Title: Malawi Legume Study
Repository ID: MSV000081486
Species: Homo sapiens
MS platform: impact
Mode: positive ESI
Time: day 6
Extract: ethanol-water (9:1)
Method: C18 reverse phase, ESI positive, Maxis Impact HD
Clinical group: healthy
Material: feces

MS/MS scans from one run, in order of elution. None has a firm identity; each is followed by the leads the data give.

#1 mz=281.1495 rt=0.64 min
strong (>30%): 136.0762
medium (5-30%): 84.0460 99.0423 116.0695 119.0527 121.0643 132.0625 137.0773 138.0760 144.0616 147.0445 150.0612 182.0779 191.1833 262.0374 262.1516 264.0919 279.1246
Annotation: Ion C14H21N2O4+, likely [M+H]+ of C14H20N2O4; structure open. (p = 0.89).
Chance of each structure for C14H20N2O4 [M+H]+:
- CCCC(NC(=O)C(N)Cc1ccc(O)cc1)C(=O)O (in silico), p=0.06
- Tyrosyl-Valine, CC(C)C(NC(=O)C(N)Cc1ccc(O)cc1)C(=O)O, p=0.06
- CCCC(N)C(=O)NC(Cc1ccc(O)cc1)C(=O)O, p=0.04
- something else, p=0.84

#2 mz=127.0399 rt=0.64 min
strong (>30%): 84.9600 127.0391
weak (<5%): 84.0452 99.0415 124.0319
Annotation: Best ion formula, uncertain: C6H7O3+. A better scan would help confirm this.

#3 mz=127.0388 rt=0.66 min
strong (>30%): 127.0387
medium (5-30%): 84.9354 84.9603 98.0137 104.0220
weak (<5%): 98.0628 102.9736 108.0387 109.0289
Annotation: Losses from the precursor: H2O to 109.0289. Best ion formula, uncertain: C6H7O3+.

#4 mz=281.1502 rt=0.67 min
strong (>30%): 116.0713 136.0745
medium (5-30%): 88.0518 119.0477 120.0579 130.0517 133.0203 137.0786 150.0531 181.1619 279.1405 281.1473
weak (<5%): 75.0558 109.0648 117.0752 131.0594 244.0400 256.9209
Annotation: Ion C14H21N2O4+, likely [M+H]+ of C14H20N2O4; structure open.

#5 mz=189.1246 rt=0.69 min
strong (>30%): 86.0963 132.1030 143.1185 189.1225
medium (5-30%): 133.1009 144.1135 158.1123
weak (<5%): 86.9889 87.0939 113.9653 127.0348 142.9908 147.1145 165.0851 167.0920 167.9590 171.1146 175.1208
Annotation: Losses from the precursor: CH2O2 to 143.1185. Ion C8H17N2O3+, likely [M+H]+ of C8H16N2O3; structure open. Likely class: Carboxylic acids and derivatives. A better scan would help confirm this. (p = 0.88).
Chance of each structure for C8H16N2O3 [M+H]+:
- Gly-Ile, CCC(C)C(NC(=O)CN)C(=O)O, p=0.14
- something else, p=0.86

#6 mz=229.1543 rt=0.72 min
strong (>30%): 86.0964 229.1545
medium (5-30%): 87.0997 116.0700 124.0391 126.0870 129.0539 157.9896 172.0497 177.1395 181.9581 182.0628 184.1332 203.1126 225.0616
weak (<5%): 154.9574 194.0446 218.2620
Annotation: Losses from the precursor: CH3NO to 184.1332. Best ion formula, uncertain: C11H21N2O3+.

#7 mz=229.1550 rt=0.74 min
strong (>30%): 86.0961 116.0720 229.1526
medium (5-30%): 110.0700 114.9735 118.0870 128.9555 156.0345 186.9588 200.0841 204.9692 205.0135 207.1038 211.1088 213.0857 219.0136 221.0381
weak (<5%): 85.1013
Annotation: Small ions: 118.0870 C5H12NO2+, 86.0961 C5H12N+. Often a marker: 86.0961 (leucine or isoleucine immonium); isomers are possible.

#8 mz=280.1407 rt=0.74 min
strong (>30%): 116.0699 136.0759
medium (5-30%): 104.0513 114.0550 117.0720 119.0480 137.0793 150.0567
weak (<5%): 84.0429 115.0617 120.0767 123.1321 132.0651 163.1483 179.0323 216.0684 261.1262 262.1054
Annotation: Small ions: 116.0699 C5H10NO2+, 114.0550 C5H8NO2+.

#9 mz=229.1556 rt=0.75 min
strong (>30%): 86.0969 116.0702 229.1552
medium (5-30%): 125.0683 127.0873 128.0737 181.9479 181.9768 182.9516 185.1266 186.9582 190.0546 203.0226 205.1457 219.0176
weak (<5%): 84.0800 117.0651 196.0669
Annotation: Ion C11H21N2O3+, likely [M+H]+ of C11H20N2O3; structure open. (p = 0.85).
Chance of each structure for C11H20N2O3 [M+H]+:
- H-Ile-Pro-OH, CCC(C)C(N)C(=O)N1CCCC1C(=O)O, p=0.15
- Leucylproline, CC(C)CC(N)C(=O)N1CCCC1C(=O)O, p=0.12
- something else, p=0.73

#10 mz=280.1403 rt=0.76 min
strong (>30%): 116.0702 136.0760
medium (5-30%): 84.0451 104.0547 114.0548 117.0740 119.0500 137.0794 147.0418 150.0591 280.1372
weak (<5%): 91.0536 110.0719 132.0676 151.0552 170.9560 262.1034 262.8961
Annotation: Small ions: 116.0702 C5H10NO2+, 114.0548 C5H8NO2+, 84.0451 C4H6NO+. Ranked ion formulas (unconfirmed): C11H22NO7+ (57% of fragment height); C12H26NO2S2+ (66% of fragment height).

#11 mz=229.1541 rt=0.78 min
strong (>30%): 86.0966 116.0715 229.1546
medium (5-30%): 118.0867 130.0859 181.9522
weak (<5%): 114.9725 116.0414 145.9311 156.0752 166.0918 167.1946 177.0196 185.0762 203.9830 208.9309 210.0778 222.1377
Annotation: Ion C11H21N2O3+, likely [M+H]+ of C11H20N2O3; structure open. A better scan would help confirm this. (p = 0.93).
Chance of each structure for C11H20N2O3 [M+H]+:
- H-Ile-Pro-OH, CCC(C)C(N)C(=O)N1CCCC1C(=O)O, p=0.09
- Leucylproline, CC(C)CC(N)C(=O)N1CCCC1C(=O)O, p=0.07
- something else, p=0.84

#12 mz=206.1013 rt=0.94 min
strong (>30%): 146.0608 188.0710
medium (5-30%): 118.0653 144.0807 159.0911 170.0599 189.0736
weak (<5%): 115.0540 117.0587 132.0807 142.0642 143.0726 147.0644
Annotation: Small ions: 144.0807 C10H10N+, 118.0653 C8H8N+.

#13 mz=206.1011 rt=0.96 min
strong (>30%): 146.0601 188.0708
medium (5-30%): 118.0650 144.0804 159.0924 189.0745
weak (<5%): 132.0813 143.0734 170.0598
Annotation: Small ions: 144.0804 C10H10N+, 118.0650 C8H8N+.

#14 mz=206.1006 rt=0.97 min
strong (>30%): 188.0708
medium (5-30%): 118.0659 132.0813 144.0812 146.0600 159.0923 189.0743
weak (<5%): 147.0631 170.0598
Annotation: Small ions: 144.0812 C10H10N+, 132.0813 C9H10N+, 118.0659 C8H8N+.

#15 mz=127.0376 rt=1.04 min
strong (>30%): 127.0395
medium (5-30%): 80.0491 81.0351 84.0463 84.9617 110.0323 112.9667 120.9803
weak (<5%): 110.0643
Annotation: Likely inorganic or metal-containing ion. A better scan would help confirm this. (p = 0.55)

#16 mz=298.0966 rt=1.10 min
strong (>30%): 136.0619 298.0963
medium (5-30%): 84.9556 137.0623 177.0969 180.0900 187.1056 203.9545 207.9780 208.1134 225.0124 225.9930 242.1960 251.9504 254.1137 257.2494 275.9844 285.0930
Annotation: [M+H]+ of C11H15N5O3S; a weak lead is 5'-methylthioadenosine, CSCC1OC(n2cnc3c(N)ncnc32)C(O)C1O or something close to it. A better scan would help confirm this. (p = 0.52).
Chance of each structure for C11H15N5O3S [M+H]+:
- 5'-methylthioadenosine, CSCC1OC(n2cnc3c(N)ncnc32)C(O)C1O, p=0.24
- CSC1C(O)C(CO)OC1n1cnc2c(N)ncnc21, p=0.08
- 2-(6-aminopurin-9-yl)-5-(2-sulfanylethyl)oxolane-3,4-diol, Nc1ncnc2c1ncn2C1OC(CCS)C(O)C1O, p=0.03
- something else, p=0.65

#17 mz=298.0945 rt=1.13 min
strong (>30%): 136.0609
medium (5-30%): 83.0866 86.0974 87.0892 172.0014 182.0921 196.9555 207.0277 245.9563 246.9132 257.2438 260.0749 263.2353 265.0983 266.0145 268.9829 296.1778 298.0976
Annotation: Small ions: 86.0974 C5H12N+, 83.0866 C6H11+.

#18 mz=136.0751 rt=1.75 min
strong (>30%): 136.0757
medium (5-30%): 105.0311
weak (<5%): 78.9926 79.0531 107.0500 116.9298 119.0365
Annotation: The ion is C8H10NO+. A better scan would help confirm this.

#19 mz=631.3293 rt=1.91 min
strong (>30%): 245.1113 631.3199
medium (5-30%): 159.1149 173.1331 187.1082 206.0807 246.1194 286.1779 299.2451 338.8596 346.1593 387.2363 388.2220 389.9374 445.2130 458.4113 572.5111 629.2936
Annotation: Ion C27H47N6O11+, likely [M+H]+ of C27H46N6O11; structure open. A better scan would help confirm this. (p = 0.80)

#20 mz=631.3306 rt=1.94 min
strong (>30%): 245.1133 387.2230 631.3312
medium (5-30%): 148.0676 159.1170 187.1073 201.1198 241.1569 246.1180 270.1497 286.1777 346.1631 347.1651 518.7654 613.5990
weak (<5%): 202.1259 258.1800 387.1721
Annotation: Ion C27H47N6O11+, likely [M+H]+ of C27H46N6O11; structure open. (p = 0.81)

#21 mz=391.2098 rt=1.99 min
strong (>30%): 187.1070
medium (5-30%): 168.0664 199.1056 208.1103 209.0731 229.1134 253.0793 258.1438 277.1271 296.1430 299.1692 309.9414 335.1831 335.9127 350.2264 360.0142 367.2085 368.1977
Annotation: Small ions: 168.0664 C8H10NO3+.

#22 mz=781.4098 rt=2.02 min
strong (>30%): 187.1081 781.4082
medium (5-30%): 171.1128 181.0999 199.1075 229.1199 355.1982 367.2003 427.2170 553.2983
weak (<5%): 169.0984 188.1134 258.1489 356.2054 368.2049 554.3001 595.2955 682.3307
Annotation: Best ion formula, uncertain: C35H57N8O12+. (p = 0.59)

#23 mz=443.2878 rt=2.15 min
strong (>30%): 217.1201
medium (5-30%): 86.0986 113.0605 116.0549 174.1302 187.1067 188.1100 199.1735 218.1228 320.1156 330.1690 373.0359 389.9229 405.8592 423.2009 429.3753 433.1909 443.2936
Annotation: Best ion formula, uncertain: C21H39N4O6+. A better scan would help confirm this. (p = 0.75)

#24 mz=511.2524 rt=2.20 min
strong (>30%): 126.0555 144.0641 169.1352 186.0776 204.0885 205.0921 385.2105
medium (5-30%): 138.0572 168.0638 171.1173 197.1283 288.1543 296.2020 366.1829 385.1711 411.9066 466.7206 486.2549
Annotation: Small ions: 171.1173 C13H15+, 126.0555 C6H8NO2+.

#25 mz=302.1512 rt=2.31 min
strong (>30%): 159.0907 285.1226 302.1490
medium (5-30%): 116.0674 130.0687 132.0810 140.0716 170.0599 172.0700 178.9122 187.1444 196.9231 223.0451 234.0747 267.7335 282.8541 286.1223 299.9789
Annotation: The ion is C16H20N3O3+.
